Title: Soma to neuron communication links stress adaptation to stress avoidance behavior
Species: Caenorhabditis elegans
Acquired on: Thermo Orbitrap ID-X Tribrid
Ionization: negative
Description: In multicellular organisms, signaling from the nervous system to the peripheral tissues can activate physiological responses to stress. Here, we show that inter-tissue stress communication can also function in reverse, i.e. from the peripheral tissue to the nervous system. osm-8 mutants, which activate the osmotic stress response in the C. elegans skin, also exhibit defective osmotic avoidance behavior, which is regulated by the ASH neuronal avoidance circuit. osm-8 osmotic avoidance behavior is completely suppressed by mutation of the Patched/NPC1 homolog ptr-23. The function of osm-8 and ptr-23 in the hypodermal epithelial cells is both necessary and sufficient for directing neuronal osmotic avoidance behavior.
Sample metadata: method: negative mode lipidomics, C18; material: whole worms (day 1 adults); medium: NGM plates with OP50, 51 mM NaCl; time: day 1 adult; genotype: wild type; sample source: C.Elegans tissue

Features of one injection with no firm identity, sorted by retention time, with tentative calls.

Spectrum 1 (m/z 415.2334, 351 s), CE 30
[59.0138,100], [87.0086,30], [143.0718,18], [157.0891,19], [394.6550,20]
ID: Ion formula probably C21H35O8-. Estimated probability 0.72. The spectrum may be mixed.
Peak assignments: 143.0718: C7H11O3-; 87.0086: C3H3O3-; 59.0138: C2H3O2-
Ranked candidates for C20H34O6 [M+HCOO]-: Platenolide II, CCC1CC(C)C(O)C=CC=CCC(C)OC(=O)CC(O)C(OC)C1O: 0.18; not listed: 0.82

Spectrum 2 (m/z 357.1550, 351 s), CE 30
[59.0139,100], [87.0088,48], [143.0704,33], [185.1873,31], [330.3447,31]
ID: Ion formula probably C17H25O8-. Estimated probability 0.89. The spectrum may be mixed.
Peak assignments: 143.0704: C7H11O3-; 87.0088: C3H3O3-; 59.0139: C2H3O2-

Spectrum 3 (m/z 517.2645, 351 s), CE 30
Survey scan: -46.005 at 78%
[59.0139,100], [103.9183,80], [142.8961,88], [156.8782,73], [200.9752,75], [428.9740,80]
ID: Ion formula probably C25H41O11-. This ion alone may not settle the call. Some main peaks are unassigned, so the spectrum may be mixed.

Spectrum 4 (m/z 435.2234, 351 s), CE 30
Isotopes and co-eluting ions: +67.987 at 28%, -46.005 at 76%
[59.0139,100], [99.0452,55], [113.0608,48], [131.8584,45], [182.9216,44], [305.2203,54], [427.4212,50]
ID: Ion formula probably C20H35O10-. This scan alone may not settle the call. Estimated probability 0.88.
Peak assignments: 113.0608: C6H9O2-; 99.0452: C5H7O2-; 59.0139: C2H3O2-

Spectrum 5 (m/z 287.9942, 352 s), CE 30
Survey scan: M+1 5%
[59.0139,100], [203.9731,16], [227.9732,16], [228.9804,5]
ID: Losses from the precursor: C2H4O2 to 227.9732. Ranked ion formulas (unconfirmed): C6H11NO8PS-, score 0.15.

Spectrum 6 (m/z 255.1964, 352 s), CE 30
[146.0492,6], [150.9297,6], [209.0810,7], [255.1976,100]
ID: Ion formula probably C15H27O3-. This scan alone may not settle the call. The spectrum may be mixed.

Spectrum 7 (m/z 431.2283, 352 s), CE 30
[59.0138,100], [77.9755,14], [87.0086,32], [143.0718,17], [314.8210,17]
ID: No annotation. The spectrum may be mixed.

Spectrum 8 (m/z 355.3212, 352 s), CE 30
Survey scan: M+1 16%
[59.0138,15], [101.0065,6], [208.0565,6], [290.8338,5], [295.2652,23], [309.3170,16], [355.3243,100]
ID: Losses from the precursor: CH2O2 to 309.3170.

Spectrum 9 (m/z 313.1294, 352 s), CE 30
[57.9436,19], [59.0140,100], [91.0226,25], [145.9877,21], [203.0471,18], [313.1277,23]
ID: Ion formula probably C15H21O7-. This scan alone may not settle the call. Estimated probability 0.83. The spectrum may be mixed.
Peak assignments: 313.1277: C15H21O7- precursor; 59.0140: C2H3O2-

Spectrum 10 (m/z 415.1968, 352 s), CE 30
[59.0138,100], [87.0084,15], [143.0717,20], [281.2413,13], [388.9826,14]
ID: Ion formula probably C20H31O9-. Estimated probability 0.71. The spectrum may be mixed.
Peak assignments: 143.0717: C7H11O3-; 87.0084: C3H3O3-; 59.0138: C2H3O2-

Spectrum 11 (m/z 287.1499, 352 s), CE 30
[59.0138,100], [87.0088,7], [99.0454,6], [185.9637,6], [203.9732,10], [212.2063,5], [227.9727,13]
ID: Ion formula probably C14H23O6-. Estimated probability 0.57. The spectrum may be mixed.
Peak assignments: 99.0454: C5H7O2-; 87.0088: C3H3O3-; 59.0138: C2H3O2-

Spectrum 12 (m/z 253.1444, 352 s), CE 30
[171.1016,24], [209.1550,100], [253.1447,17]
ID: [M-H]- of C14H22O4; a weak lead is C=C1C(=O)OC(CCCCCCCC)C1C(=O)O or something close to it. Estimated probability 0.59. The spectrum may be mixed.
Peak assignments: 253.1447: C14H21O4- precursor; 209.1550: C13H21O2- (CO2 lost)
Ranked candidates for C14H22O4 [M-H]-: C=C1C(=O)OC(CCCCCCCC)C1C(=O)O: 0.21; not listed: 0.79

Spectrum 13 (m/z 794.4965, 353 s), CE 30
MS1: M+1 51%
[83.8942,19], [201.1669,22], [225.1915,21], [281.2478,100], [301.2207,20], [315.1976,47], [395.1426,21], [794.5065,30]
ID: Ion formula probably C43H73NO10P-. Estimated probability 0.55.
Peak assignments: 794.5065: C43H73NO10P- precursor; 395.1426: C23H24O4P-; 281.2478: C18H33O2-
Ranked candidates for C43H74NO10P [M-H]-: CCCCCCCCC=CCCCCCCCC(=O)OCC(COP(=O)(O)OCCN)OC(=O)CCCC=CCC1C=CC(=O)C1C=CC(O)CCCCC: 0.08; CCCCCCC=CCCCCCCCCCC(=O)OCC(COP(=O)(O)OCCN)OC(=O)CCCC=CCC1C=CC(=O)C1C=CC(O)CCCCC: 0.03; not listed: 0.89

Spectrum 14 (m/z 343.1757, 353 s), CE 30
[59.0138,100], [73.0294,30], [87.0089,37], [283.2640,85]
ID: Ion formula C17H27O7-; adduct and structure open. This scan alone may not settle the call. Estimated probability 0.94. The spectrum may be mixed.
Peak assignments: 87.0089: C3H3O3-; 73.0294: C3H5O2-; 59.0138: C2H3O2-

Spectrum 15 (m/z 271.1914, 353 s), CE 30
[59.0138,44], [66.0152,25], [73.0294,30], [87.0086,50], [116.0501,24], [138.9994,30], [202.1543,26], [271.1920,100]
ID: Ion formula probably C15H27O4-. Estimated probability 0.75. The spectrum may be mixed.
Peak assignments: 271.1920: C15H27O4- precursor; 87.0086: C3H3O3-; 73.0294: C3H5O2-; 59.0138: C2H3O2-

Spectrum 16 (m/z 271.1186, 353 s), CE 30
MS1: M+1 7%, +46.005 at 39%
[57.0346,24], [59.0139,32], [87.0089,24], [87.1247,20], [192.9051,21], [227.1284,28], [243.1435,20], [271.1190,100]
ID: Ion formula C13H19O6-; adduct and structure open. This scan alone may not settle the call. Estimated probability 0.97.
Peak assignments: 271.1190: C13H19O6- precursor; 227.1284: C12H19O4- (CO2 lost); 87.0089: C3H3O3-; 59.0139: C2H3O2-; 57.0346: C3H5O-

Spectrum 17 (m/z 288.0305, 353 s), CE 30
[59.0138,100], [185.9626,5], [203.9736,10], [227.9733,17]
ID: Ranked ion formulas (unconfirmed): C11H12Cl2N3O2-, score 0.39. The spectrum may be mixed.

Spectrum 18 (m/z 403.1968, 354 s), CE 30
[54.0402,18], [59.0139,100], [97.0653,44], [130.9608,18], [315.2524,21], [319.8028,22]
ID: Ion formula probably C19H31O9-. Estimated probability 0.64. The spectrum may be mixed.
Peak assignments: 97.0653: C6H9O-; 59.0139: C2H3O2-

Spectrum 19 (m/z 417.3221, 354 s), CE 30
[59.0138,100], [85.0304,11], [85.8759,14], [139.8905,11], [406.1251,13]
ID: Ion formula C23H45O6-; adduct and structure open. This scan alone may not settle the call. Estimated probability 0.95. The spectrum may be mixed.
Peak assignments: 85.0304: C4H5O2-; 59.0138: C2H3O2-

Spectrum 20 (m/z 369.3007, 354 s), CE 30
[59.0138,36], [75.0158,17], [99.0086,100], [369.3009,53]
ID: Ion C22H41O4-, likely [M-H]- of C22H42O4; structure open. Estimated probability 0.89. The spectrum may be mixed.
Peak assignments: 369.3009: C22H41O4- precursor; 99.0086: C4H3O3-; 59.0138: C2H3O2-
Ranked candidates for C22H42O4 [M-H]-: 4-octadecoxy-4-oxobutanoic acid, CCCCCCCCCCCCCCCCCCOC(=O)CCC(=O)O: 0.33; 4-(16-methylheptadecoxy)-4-oxobutanoic acid, CC(C)CCCCCCCCCCCCCCCOC(=O)CCC(=O)O: 0.21; 4-octadecan-9-yloxy-4-oxobutanoic acid, CCCCCCCCCC(CCCCCCCC)OC(=O)CCC(=O)O: 0.09; not listed: 0.37

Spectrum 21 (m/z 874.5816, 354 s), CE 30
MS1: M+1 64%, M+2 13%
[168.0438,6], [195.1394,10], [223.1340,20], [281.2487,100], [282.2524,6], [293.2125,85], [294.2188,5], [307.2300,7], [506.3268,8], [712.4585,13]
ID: Probably PC 36:3;O2, C44H82NO10P, as [M+CH3COO]-. Estimated probability 0.75.
Peak assignments: 293.2125: C18H29O3-; 281.2487: C18H33O2-; 223.1340: C13H19O3-; 195.1394: C12H19O2-; 168.0438: C4H11NO4P-

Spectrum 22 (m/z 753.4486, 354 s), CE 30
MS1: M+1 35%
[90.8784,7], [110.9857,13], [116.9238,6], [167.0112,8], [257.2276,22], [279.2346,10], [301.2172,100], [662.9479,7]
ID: [M-H]- of C44H67O8P; a weak lead is CCC=CCC=CCC=CCC=CCC=CCCCC(=O)OCC(COP(=O)(O)OC)OC(=O)CCCC=CCC=CCC=CCC=CCC=CCC or something close to it. Likely class: Glycerophospholipids. Estimated probability 0.61.
Peak assignments: 301.2172: C20H29O2-; 257.2276: C19H29-; 167.0112: C4H8O5P-; 110.9857: CH4O4P-
Ranked candidates for C44H67O8P [M-H]-: CCC=CCC=CCC=CCC=CCC=CCCCC(=O)OCC(COP(=O)(O)OC)OC(=O)CCCC=CCC=CCC=CCC=CCC=CCC: 0.61; not listed: 0.39

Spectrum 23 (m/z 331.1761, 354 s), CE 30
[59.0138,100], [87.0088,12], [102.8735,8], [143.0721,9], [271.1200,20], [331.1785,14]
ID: Ion formula C16H27O7-; adduct and structure open. This scan alone may not settle the call. Estimated probability 0.96. The spectrum may be mixed.
Peak assignments: 331.1785: C16H27O7- precursor; 143.0721: C7H11O3-; 87.0088: C3H3O3-; 59.0138: C2H3O2-

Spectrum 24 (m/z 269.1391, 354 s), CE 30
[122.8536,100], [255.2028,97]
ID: Ion formula probably C14H21O5-. This scan alone may not settle the call. The spectrum may be mixed.

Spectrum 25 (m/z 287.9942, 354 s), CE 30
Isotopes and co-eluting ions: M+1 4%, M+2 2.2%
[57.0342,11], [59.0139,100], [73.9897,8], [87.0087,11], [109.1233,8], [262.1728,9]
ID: Ranked ion formulas (unconfirmed): C8H8N3O5P2-, score 0.40; C6H11NO8PS-, score 0.21.

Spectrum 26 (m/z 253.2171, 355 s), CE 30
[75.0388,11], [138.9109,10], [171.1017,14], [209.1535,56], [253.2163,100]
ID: Ion formula C16H29O2-; adduct and structure open. This scan alone may not settle the call. The spectrum may be mixed.

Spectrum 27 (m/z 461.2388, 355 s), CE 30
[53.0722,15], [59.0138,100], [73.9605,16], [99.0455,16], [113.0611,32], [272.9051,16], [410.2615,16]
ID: Ion formula probably C22H37O10-. Estimated probability 0.71. The spectrum may be mixed.
Peak assignments: 113.0611: C6H9O2-; 99.0455: C5H7O2-; 59.0138: C2H3O2-

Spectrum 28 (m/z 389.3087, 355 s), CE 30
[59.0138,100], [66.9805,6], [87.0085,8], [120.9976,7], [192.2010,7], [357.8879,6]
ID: Ranked ion formulas (unconfirmed): C22H45O3S-, score 0.15. The spectrum may be mixed.

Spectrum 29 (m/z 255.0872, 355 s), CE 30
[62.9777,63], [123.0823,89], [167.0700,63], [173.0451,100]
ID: Ion formula probably C12H15O6-. This scan alone may not settle the call. Estimated probability 0.90. The spectrum may be mixed.
Peak assignments: 173.0451: C7H9O5- (C5H6O lost); 123.0823: C8H11O-

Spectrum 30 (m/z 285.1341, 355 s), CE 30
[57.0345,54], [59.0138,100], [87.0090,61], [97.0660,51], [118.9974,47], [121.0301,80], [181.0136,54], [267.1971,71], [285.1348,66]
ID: Ion formula probably C14H21O6-. Estimated probability 0.57. The spectrum may be mixed.
Peak assignments: 285.1348: C14H21O6- precursor; 121.0301: C7H5O2-; 97.0660: C6H9O-; 87.0090: C3H3O3-; 59.0138: C2H3O2-; 57.0345: C3H5O-
